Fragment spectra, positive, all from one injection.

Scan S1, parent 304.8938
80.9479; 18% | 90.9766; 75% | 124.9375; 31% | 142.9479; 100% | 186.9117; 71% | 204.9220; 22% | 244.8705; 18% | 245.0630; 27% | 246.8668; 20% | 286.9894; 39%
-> Likely inorganic or metal-containing ion. RT 16 s.

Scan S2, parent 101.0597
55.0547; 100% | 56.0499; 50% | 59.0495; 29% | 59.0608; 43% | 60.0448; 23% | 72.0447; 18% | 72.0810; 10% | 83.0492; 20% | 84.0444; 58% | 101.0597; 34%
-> C5H9O2+; most likely C5H8O2 as [M+H]+. No structure assigned. RT 26 s.

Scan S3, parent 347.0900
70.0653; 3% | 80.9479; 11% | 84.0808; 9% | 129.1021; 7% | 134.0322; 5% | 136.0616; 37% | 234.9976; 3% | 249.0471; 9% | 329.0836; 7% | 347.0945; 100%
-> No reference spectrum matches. Formula: undetermined. By mass alone: 136.0616 C5H6N5+, 129.1021 C6H13N2O+, 84.0808 C5H10N+, 70.0653 C4H8N+. Commonly read as 136.0616 (protonated adenine), 84.0808 (lysine or pipecolate immonium), though other structures fit. RT 27 s.

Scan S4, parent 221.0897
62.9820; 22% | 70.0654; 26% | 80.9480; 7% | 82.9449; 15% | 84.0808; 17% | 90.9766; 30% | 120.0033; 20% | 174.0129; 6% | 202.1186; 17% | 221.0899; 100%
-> The ion is C9H14N2NaO3+. This ion alone may not settle the call. RT 28 s.

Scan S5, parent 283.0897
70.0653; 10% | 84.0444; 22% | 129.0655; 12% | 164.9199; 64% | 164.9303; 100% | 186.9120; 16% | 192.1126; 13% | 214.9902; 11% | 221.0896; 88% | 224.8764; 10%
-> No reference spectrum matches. Formula: undetermined. By mass alone: 129.0655 C5H9N2O2+, 84.0444 C4H6NO+, 70.0653 C4H8N+. Commonly read as 84.0444 (glutamate or glutamine fragment), though other structures fit. RT 28 s.

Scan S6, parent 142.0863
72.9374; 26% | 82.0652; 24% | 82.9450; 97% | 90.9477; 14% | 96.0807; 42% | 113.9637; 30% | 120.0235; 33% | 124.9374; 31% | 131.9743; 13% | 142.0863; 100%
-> Tentative composition C7H12NO2+. Much of the strong signal is not assigned to this ion. RT 29 s.

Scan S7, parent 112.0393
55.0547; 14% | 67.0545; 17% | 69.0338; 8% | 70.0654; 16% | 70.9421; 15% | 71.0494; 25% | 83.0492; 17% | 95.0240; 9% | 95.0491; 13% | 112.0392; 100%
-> Tentative composition C5H6NO2+. May be an in-source fragment. RT 29 s.

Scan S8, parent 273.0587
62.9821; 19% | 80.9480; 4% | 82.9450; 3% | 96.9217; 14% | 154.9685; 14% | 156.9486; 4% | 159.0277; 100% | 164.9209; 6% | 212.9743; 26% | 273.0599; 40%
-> Likely inorganic or metal-containing ion. RT 43 s.

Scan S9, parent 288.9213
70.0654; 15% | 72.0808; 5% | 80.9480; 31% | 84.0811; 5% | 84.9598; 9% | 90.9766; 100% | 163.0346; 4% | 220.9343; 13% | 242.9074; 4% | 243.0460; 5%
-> Likely inorganic or metal-containing ion. RT 48 s.

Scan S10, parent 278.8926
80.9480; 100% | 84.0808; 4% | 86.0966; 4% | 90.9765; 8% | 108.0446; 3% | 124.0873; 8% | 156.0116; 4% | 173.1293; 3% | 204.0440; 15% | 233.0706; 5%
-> Likely inorganic or metal-containing ion. RT 50 s.

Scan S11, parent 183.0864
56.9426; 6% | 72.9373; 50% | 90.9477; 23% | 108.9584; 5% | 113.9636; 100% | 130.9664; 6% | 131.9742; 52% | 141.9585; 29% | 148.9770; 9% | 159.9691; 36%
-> The ion is C6H15O6+. Much of the strong signal is not assigned to this ion. RT 58 s.

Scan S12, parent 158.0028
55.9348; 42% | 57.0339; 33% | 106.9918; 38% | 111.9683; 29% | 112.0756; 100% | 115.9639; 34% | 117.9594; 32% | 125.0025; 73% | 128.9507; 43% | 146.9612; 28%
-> Reads as iron adduct ion (FeC5H10O2+). RT 90 s.

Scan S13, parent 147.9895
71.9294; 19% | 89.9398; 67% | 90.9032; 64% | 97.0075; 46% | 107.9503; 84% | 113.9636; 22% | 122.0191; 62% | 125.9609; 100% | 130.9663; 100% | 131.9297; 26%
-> Likely inorganic or metal-containing ion. RT 131 s.

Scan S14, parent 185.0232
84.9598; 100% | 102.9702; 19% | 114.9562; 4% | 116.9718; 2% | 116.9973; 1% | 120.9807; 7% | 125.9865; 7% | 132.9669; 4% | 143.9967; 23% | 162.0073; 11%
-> Reads as calcium adduct ion (CaC5H9N2O3+). RT 178 s.

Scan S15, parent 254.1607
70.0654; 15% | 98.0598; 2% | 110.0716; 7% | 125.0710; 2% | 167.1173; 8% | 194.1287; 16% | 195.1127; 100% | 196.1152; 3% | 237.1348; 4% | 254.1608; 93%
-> Tentatively Verpacamide A, NC(N)=NCCCC1NC(=O)C2CCCN2C1=O or a related isomer (C11H19N5O2, [M+H]+). Likely class: Carboxylic acids and derivatives. RT 196 s.
Chance of each structure for C11H19N5O2 [M+H]+: 0.60 Verpacamide A, NC(N)=NCCCC1NC(=O)C2CCCN2C1=O | 0.40 something else
Assigned peaks: 254.1608 C11H20N5O2+ (precursor) | 195.1127 C10H15N2O2+ (loss of CH5N3) | 194.1287 C10H16N3O+ (loss of CH4N2O) | 167.1173 C9H15N2O+ (loss of C2H5N3O) | 110.0716 C5H8N3+ (loss of C6H12N2O2) | 70.0654 C4H8N+ (loss of C7H12N4O2)

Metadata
Source given for the study: food fermentation metagenome
Mass spectrometer: Q Exactive
Preparation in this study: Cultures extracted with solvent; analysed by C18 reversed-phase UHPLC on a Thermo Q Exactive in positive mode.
Method: C18 RP-UHPLC positive, Q Exactive
Treatment: monoculture
Title: cheese cultures - Jan 2018
Keywords: cheese, bacteria, fungi, untargeted
